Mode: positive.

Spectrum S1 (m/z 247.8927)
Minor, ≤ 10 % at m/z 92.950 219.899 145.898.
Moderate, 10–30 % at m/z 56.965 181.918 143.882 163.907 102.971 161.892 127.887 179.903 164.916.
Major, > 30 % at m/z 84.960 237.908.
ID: Likely inorganic or metal-containing ion. Estimated probability 0.80. Retention time: 0.5 min.

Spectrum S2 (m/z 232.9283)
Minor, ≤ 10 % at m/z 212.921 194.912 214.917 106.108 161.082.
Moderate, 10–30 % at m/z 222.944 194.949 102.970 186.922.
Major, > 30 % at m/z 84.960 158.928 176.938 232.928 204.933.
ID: Likely inorganic or metal-containing ion. Estimated probability 0.80. Retention time: 0.6 min.

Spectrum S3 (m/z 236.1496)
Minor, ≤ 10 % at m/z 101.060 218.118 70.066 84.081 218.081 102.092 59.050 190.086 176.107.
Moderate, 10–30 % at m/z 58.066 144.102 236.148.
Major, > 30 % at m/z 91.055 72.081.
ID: Ion formula probably C10H22NO5+. Estimated probability 0.51. Retention time: 0.6 min.
Peak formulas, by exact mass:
- 58.066 C3H8N+
- 70.066 C4H8N+
- 72.081 C4H10N+
- 84.081 C5H10N+
- 91.055 C7H7+
- 101.060 C5H9O2+
- 144.102 C7H14NO2+ loss of C3H8O3
- 236.148 C10H22NO5+ (precursor)

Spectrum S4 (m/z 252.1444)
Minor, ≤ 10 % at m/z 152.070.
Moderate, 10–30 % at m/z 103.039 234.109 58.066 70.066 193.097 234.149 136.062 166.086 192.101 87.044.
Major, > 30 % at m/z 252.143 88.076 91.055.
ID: Ranked ion formulas (unconfirmed): C10H22NO6+ (score 0.40, explains 58%). Small ions: 136.062 C5H6N5+, 103.039 C4H7O3+, 88.076 C4H10NO+, 87.044 C4H7O2+, 70.066 C4H8N+. Possible markers: 136.062 (protonated adenine), 70.066 (proline immonium). Retention time: 0.6 min.

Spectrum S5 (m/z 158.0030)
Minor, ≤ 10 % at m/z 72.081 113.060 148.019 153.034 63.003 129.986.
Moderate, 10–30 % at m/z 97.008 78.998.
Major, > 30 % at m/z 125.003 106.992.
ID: Unassigned. Retention time: 0.7 min.

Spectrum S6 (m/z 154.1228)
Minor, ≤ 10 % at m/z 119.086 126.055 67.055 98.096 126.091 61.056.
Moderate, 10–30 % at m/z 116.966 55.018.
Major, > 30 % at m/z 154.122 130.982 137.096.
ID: The ion is C9H16NO+. Retention time: 0.7 min.

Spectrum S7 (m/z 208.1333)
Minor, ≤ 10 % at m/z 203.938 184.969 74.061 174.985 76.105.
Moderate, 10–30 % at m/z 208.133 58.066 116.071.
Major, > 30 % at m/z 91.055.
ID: Likely formula C12H18NO2 ([M]+, ion C12H18NO2+). Estimated probability 0.77. Retention time: 1.1 min.
Peak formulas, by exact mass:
- 58.066 C3H8N+
- 91.055 C7H7+
- 116.071 C5H10NO2+ loss of C7H8
- 208.133 C12H18NO2+ (precursor)
Candidates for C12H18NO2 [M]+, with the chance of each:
- CC(=O)OC[N+](C)(C)Cc1ccccc1 (in silico) 18%
- something else 82%

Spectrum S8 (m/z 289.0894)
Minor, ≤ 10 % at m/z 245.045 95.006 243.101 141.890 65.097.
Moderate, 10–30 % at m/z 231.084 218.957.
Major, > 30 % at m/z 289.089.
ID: Ion formula probably C10H18NaO8+. This scan alone may not settle the call. Retention time: 2.0 min.

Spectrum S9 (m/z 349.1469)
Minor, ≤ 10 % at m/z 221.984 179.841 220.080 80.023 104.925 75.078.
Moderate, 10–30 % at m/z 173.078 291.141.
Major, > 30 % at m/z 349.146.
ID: The ion is C13H26NaO9+. This ion alone may not settle the call. Retention time: 2.1 min.

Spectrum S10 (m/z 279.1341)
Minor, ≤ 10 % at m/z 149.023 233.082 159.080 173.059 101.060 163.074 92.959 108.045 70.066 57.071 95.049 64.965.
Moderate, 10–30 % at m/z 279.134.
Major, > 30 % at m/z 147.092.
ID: Ion formula probably C14H19N2O4+. Class: Nucleoside and nucleotide analogues. Estimated probability 0.60. Retention time: 2.1 min.
Peak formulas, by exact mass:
- 147.092 C9H11N2+
- 149.023 C8H5O3+
- 279.134 C14H19N2O4+ (precursor)
Candidates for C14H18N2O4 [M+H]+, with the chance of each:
- alpha-ribazole, Cc1cc2ncn(C3OC(CO)C(O)C3O)c2cc1C 36%
- something else 64%

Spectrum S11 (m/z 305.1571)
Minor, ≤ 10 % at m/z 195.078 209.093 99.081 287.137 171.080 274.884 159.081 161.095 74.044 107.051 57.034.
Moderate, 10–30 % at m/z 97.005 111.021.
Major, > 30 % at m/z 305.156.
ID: Likely Hexaethylene glycol, OCCOCCOCCOCCOCCOCCO (C12H26O7, [M+Na]+). Class: Organooxygen compounds. This ion alone may not settle the call. Estimated probability 0.78. Retention time: 2.2 min.
Peak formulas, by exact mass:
- 57.034 C3H5O+
- 99.081 C6H11O+
- 159.081 C11H11O+
- 305.156 C12H26NaO7+ (precursor)

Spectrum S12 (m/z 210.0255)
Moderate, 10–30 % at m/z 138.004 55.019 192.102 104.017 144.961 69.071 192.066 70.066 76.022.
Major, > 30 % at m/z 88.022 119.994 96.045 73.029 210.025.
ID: Ranked ion formulas (unconfirmed): C6H12NO3S2+ (score 0.66, explains 56%). Top candidate: [M+H]+ of C6H11NO3S2. Assuming C6H12NO3S2+: fragment formulas: 138.004 C3H8NOS2+, 119.994 C3H6NS2+, 104.017 C3H6NOS+, 96.045 C5H6NO+, 88.022 C3H6NS+, 76.022 C2H6NS+, 73.029 C3H5O2+, 70.066 C4H8N+, 69.071 C5H9+, 55.019 C3H3O+. Retention time: 2.2 min.

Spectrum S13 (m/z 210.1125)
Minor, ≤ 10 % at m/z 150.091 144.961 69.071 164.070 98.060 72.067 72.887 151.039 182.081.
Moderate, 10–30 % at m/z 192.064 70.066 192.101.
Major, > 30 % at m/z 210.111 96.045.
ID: Ranked ion formulas (unconfirmed): C11H16NO3+ (score 0.85, explains 42%). Top candidate: [M+H]+ of C11H15NO3. Assuming C11H16NO3+: assigned ions: 192.101 C11H14NO2+, 182.081 C9H12NO3+, 164.070 C9H10NO2+, 151.039 C8H7O3+, 150.091 C9H12NO+, 98.060 C5H8NO+, 96.045 C5H6NO+, 70.066 C4H8N+, 69.071 C5H9+. Precursor loses H2O to 192.101, C2H6O to 164.070, C3H9N to 151.039, C2H4O2 to 150.091. Retention time: 2.2 min.

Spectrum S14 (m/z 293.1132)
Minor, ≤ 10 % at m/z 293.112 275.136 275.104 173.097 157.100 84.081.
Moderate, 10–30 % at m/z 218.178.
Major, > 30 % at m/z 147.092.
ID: Ion formula probably C14H17N2O5+. Estimated probability 0.68. Retention time: 2.2 min.
Peak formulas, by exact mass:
- 147.092 C9H11N2+
- 293.112 C14H17N2O5+ (precursor)

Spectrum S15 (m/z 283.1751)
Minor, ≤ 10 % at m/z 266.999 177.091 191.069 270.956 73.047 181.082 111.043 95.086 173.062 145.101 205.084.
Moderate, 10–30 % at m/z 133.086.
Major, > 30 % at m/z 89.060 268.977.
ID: Likely Hexaethylene glycol, OCCOCCOCCOCCOCCOCCO (C12H26O7, [M+H]+). Class: Organooxygen compounds. Estimated probability 0.86. Retention time: 2.3 min.
Peak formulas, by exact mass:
- 89.060 C4H9O2+ (piece *CCOCCO)
- 133.086 C6H13O3+ (piece *CCOCCOCCO)
Candidates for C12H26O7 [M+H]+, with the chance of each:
- Hexaethylene glycol, OCCOCCOCCOCCOCCOCCO 86%
- something else 14%

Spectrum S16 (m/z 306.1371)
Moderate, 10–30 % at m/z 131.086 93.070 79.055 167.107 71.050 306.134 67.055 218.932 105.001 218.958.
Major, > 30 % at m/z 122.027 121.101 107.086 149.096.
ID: Likely formula C13H23NO5S ([M+H]+, ion C13H24NO5S+). Estimated probability 0.74. Retention time: 2.6 min.
Peak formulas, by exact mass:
- 67.055 C5H7+
- 71.050 C4H7O+
- 79.055 C6H7+
- 93.070 C7H9+
- 105.001 C3H5O2S+
- 107.086 C8H11+
- 121.101 C9H13+
- 122.027 C3H8NO2S+
- 131.086 C10H11+
- 149.096 C10H13O+
- 167.107 C10H15O2+
- 306.134 C13H24NO5S+ (precursor)

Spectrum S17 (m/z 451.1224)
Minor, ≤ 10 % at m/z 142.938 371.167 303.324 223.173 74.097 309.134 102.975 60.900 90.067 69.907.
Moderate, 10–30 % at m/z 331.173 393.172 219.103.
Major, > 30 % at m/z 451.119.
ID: Precursor loses SO3 to 371.167. Small ions: 74.097 C4H12N+. Retention time: 2.7 min.

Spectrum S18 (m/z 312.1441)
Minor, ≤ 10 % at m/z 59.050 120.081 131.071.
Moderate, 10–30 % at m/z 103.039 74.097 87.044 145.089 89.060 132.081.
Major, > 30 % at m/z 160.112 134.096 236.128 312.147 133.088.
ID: Ranked ion formulas (unconfirmed): C15H22NO6+ (score 0.77, explains 77%). Assuming C15H22NO6+: peaks explained: 236.128 C13H18NO3+, 160.112 C11H14N+, 134.096 C9H12N+, 132.081 C9H10N+, 131.071 C6H11O3+, 120.081 C8H10N+, 103.039 C4H7O3+, 89.060 C4H9O2+, 87.044 C4H7O2+, 74.097 C4H12N+, 59.050 C3H7O+. Precursor loses C6H12O6 to 132.081. Retention time: 3.1 min.

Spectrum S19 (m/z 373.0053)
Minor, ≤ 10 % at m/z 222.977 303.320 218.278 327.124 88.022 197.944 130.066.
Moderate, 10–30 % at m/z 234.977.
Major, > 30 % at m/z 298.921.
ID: Likely inorganic or metal-containing ion. Estimated probability 0.80. Retention time: 3.3 min.

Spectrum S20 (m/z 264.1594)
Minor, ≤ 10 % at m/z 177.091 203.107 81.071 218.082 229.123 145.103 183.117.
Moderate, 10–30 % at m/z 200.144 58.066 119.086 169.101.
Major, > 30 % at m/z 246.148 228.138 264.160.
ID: Likely formula C15H21NO3 ([M+H]+, ion C15H22NO3+). Estimated probability 0.82. Retention time: 3.4 min.
Peak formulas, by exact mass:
- 58.066 C3H8N+
- 81.071 C6H9+
- 119.086 C9H11+
- 169.101 C13H13+ loss of C2H9NO3
- 177.091 C11H13O2+ loss of C4H9NO
- 183.117 C14H15+ loss of CH7NO3
- 200.144 C14H18N+ loss of CH2O2 + H2O
- 203.107 C13H15O2+ loss of C2H7NO
- 228.138 C15H18NO+ loss of 2 H2O
- 229.123 C15H17O2+ loss of H2O + NH3
- 246.148 C15H20NO2+ loss of H2O
- 264.160 C15H22NO3+ (precursor)

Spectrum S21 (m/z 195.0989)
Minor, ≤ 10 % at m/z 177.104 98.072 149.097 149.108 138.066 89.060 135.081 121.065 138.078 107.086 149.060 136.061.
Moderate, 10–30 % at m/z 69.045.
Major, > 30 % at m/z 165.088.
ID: Ion formula probably C9H16NaO3+. This spectrum alone may not be enough to confirm it. Estimated probability 0.71. Retention time: 3.5 min.
Peak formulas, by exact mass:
- 165.088 C8H14NaO2+ loss of CH2O

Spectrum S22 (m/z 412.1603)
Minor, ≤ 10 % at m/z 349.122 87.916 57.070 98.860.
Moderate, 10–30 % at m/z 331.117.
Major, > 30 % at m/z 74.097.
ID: Ion formula probably C19H26NO9+. Estimated probability 0.68. Retention time: 3.6 min.
Peak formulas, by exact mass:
- 57.070 C4H9+

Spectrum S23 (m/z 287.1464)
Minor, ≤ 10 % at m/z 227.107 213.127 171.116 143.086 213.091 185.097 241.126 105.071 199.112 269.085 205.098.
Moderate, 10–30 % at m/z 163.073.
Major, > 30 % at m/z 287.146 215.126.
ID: Ion formula probably C12H24NaO6+. This scan alone may not settle the call. Estimated probability 0.69. Retention time: 3.6 min.
Peak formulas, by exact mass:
- 105.071 C8H9+
- 143.086 C11H11+
- 215.126 C9H20NaO4+ loss of C3H4O2
- 287.146 C12H24NaO6+ (precursor)

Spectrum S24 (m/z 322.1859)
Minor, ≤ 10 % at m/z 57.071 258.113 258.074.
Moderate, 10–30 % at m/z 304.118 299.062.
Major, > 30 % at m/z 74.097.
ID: Ranked ion formulas (unconfirmed): C14H28NO7+ (score 0.28, explains 41%). Small ions: 74.097 C4H12N+. Retention time: 3.7 min.

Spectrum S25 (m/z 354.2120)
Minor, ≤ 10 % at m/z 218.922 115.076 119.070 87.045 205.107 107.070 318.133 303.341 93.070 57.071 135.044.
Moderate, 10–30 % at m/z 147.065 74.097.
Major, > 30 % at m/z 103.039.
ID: Likely formula C15H28O8 ([M+NH4]+, ion C15H32NO8+). Estimated probability 0.77. Retention time: 3.9 min.
Peak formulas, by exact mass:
- 87.045 C4H7O2+
- 103.039 C4H7O3+
- 115.076 C6H11O2+
- 119.070 C5H11O3+
- 147.065 C6H11O4+
- 205.107 C9H17O5+

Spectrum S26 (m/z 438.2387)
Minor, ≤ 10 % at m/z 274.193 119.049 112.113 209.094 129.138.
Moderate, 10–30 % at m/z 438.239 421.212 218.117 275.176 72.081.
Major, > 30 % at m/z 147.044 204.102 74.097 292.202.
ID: [M+H]+ of C25H31N3O4; best candidate, uncertain: Dicoumaroyl Spermidine, O=C(C=Cc1ccc(O)cc1)NCCCCNCCCNC(=O)C=Cc1ccc(O)cc1. Estimated probability 0.51. Retention time: 3.9 min.
Peak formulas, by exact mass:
- 72.081 C4H10N+
- 74.097 C4H12N+
- 147.044 C9H7O2+
- 204.102 C12H14NO2+
- 218.117 C13H16NO2+
- 275.176 C16H23N2O2+
- 292.202 C16H26N3O2+
- 421.212 C25H29N2O4+ loss of NH3
- 438.239 C25H32N3O4+ (precursor)
Candidates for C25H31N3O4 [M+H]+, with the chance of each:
- Dicoumaroyl Spermidine, O=C(C=Cc1ccc(O)cc1)NCCCCNCCCNC(=O)C=Cc1ccc(O)cc1 51%
- O=C1CC(c2ccc(O)cc2)NCCCN(C(=O)C=Cc2ccc(O)cc2)CCCCN1 9%
- O=C1CC(c2ccc(O)cc2)NCCCCN(C(=O)C=Cc2ccc(O)cc2)CCCN1 (in silico) 3%
- something else 37%

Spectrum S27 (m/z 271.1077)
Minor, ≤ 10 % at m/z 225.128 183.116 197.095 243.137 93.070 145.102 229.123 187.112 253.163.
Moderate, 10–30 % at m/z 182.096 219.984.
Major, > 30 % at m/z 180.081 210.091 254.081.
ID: Likely formula C15H14N2O3 ([M+H]+, ion C15H15N2O3+). Estimated probability 0.86. Retention time: 4.1 min.
Peak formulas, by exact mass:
- 93.070 C7H9+
- 145.102 C11H13+
- 180.081 C13H10N+ loss of C2H5NO3
- 182.096 C13H12N+ loss of C2H3NO3
- 183.116 C14H15+ loss of CN2O3
- 187.112 C13H15O+ loss of C2N2O2
- 197.095 C14H13O+ loss of CH2N2O2
- 210.091 C14H12NO+ loss of CH3NO2
- 254.081 C15H12NO3+ loss of NH3
Candidates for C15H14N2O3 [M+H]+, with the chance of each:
- 10,11-Dihydro-10,11-dihydroxycarbamazepine, NC(=O)N1c2ccccc2C(O)C(O)c2ccccc21 36%
- something else 64%

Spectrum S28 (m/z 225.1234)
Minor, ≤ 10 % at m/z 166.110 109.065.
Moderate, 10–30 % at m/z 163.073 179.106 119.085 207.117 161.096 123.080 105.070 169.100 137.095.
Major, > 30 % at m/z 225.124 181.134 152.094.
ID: Likely formula C11H16N2O3 ([M+H]+, ion C11H17N2O3+). Estimated probability 0.77. Retention time: 4.2 min.
Peak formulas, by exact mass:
- 105.070 C8H9+
- 109.065 C7H9O+
- 119.085 C9H11+
- 123.080 C8H11O+
- 152.094 C8H12N2O+•
- 166.110 C9H14N2O+•
- 181.134 C10H17N2O+ loss of CO2
- 225.124 C11H17N2O3+ (precursor)

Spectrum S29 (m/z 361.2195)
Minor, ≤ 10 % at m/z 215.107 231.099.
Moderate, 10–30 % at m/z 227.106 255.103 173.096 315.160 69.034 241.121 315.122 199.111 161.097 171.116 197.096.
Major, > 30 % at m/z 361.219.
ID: The ion is C16H34NaO7+. This ion alone may not settle the call. Retention time: 4.4 min.

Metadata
Source given for the study: environmental samples
Mass spectrometer: Q Exactive HF
Preparation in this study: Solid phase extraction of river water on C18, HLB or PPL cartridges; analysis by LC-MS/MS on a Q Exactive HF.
Material: river water dissolved organic matter
Extract: PPL solid phase extraction
Title: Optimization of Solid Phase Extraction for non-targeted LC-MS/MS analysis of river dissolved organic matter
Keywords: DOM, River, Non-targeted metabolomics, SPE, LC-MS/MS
